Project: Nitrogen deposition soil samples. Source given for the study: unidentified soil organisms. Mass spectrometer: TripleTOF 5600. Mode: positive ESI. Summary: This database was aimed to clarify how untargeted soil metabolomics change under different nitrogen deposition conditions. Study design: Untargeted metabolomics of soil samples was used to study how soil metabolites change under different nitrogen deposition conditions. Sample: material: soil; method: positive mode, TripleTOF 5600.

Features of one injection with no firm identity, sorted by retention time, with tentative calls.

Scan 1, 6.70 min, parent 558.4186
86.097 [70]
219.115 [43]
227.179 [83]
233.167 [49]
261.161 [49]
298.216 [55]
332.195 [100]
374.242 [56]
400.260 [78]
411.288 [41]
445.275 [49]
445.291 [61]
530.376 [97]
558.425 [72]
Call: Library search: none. No formula scored well. Low-mass fragments fit 86.097 C5H12N+. Commonly read as 86.097 (leucine or isoleucine immonium), though other structures fit.

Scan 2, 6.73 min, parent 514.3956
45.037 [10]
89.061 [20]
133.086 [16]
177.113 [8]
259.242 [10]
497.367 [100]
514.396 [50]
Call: [M+NH4]+ of C25H52O9; best candidate, uncertain: CCCCCCCCCOCCOCCOCCOCCOCCOCCOCCOCCO. A better scan would help confirm this. (p = 0.51).
Ranked candidates for C25H52O9 [M+NH4]+: 0.51 CCCCCCCCCOCCOCCOCCOCCOCCOCCOCCOCCO; 0.49 something else
Peak formulas, by exact mass: 89.061 = C4H9O2+; 133.086 = C6H13O3+; 177.113 = C8H17O4+; 259.242 = C19H31+; 497.367 = C25H53O9+ (NH3 lost); 514.396 = C25H56NO9+ precursor

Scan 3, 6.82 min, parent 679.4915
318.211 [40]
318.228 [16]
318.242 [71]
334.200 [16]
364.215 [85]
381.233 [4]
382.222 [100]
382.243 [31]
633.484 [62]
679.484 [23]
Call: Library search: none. Formula candidates: C38H67N2O8+ (100% of fragment height). Precursor loses CH2O2 to 633.484.

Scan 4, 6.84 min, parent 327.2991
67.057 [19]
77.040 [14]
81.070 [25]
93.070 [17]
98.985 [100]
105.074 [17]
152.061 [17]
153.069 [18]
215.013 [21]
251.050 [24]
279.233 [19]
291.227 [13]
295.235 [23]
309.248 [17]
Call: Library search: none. No formula scored well. Low-mass fragments fit 77.040 C6H5+.

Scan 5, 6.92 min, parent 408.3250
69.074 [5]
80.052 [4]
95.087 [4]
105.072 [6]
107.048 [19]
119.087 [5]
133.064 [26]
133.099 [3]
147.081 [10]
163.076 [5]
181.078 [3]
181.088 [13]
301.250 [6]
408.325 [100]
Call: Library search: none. Formula candidates: C21H47NO4P+ (67% of fragment height). Low-mass fragments fit 95.087 C7H11+.

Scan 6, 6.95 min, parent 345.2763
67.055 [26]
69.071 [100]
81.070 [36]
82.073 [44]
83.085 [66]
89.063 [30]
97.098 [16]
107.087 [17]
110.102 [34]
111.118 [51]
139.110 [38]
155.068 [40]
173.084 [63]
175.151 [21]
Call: Best ion formula, uncertain: C18H37N2O4+. This ion alone may not settle the call.

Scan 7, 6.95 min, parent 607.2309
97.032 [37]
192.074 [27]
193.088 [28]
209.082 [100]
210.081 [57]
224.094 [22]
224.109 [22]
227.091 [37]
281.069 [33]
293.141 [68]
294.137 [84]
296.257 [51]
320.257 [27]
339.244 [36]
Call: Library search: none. No formula scored well.

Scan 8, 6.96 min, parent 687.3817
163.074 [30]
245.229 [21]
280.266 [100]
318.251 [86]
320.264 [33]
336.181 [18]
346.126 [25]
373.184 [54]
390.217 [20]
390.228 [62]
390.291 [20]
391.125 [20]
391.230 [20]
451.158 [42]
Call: Ion C40H56NaO8+, likely [M+Na]+ of C40H56O8; structure open. Likely class: Prenol lipids. This ion alone may not settle the call. (p = 0.89).
Peak formulas, by exact mass: 163.074 = C8H12NaO2+; 245.229 = C18H29+

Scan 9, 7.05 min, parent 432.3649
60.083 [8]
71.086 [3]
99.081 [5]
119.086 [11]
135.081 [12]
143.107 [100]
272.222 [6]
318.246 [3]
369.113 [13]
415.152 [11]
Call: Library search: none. Formula candidates: C24H50NO5+ (67% of fragment height). Low-mass fragments fit 119.086 C9H11+.

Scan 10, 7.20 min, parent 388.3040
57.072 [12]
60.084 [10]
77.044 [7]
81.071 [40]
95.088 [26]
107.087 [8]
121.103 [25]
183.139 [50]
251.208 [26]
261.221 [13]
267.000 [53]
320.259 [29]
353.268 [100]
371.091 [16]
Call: Best ion formula, uncertain: C21H42NO5+. A better scan would help confirm this. (p = 0.88).
Peak formulas, by exact mass: 81.071 = C6H9+; 107.087 = C8H11+; 183.139 = C11H19O2+; 261.221 = C18H29O+ (C3H13NO4 lost); 320.259 = C20H34NO2+ (CH8O3 lost); 353.268 = C21H37O4+ (H2O + NH3 lost)

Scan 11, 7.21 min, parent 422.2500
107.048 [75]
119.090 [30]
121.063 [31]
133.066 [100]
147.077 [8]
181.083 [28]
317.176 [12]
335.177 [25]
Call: Best ion formula, uncertain: C23H36NO6+. This ion alone may not settle the call. (p = 0.61).
Peak formulas, by exact mass: 107.048 = C7H7O+; 133.066 = C9H9O+; 317.176 = C19H25O4+ (C4H11NO2 lost)

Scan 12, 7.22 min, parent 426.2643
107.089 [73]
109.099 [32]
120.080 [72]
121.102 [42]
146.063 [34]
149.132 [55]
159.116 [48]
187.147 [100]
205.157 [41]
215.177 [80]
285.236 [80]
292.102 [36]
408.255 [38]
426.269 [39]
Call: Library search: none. No formula scored well. Precursor loses H2O to 408.255. Low-mass fragments fit 121.102 C9H13+.

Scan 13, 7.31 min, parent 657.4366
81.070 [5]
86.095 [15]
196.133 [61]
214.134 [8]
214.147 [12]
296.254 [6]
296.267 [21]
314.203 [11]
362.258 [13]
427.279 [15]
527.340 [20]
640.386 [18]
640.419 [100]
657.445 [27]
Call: [M+NH4]+ of C33H57N3O9; best candidate, uncertain: Enniatin B, CC(C)C1OC(=O)C(C(C)C)N(C)C(=O)C(C(C)C)OC(=O)C(C(C)C)N(C)C(=O)C(C(C)C)OC(=O)C(C(C)C)N(C)C1=O. Likely class: Peptidomimetics. (p = 0.54).
Ranked candidates for C33H57N3O9 [M+NH4]+: 0.54 Enniatin B, CC(C)C1OC(=O)C(C(C)C)N(C)C(=O)C(C(C)C)OC(=O)C(C(C)C)N(C)C(=O)C(C(C)C)OC(=O)C(C(C)C)N(C)C1=O; 0.04 CCCC1OC(=O)C(C(C)C)N(C)C(=O)C(CCC)OC(=O)C(C(C)C)N(C)C(=O)C(CCC)OC(=O)C(C(C)C)N(C)C1=O; 0.42 something else
Peak formulas, by exact mass: 81.070 = C6H9+; 196.133 = C11H18NO2+; 214.134 = C13H16N3+; 640.419 = C33H58N3O9+ (NH3 lost); 657.445 = C33H61N4O9+ precursor

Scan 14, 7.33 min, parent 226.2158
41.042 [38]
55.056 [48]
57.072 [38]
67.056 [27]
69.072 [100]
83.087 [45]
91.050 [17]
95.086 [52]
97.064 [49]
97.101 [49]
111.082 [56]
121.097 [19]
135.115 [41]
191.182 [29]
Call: Ion C14H28NO+, likely [M+H]+ of C14H27NO; structure open.

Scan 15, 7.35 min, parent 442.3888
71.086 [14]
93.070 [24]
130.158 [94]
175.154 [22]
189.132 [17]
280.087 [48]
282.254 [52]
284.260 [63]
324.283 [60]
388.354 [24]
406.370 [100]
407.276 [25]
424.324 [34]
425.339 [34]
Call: Best ion formula, uncertain: C26H52NO4+. (p = 0.64).
Ranked candidates for C26H48O4 [M+NH4]+: 0.14 2-[(4R,6S)-4,6-dihydroxyhenicosyl]-2,3-dihydropyran-6-one, CCCCCCCCCCCCCCCC(O)CC(O)CCCC1CC=CC(=O)O1; 0.03 DINCH, CC(C)CCCCCCOC(=O)C1CCCCC1C(=O)OCCCCCCC(C)C; 0.83 something else
Peak formulas, by exact mass: 71.086 = C5H11+; 93.070 = C7H9+; 284.260 = C17H34NO2+ (C9H18O2 lost); 406.370 = C26H48NO2+ (2 H2O lost)
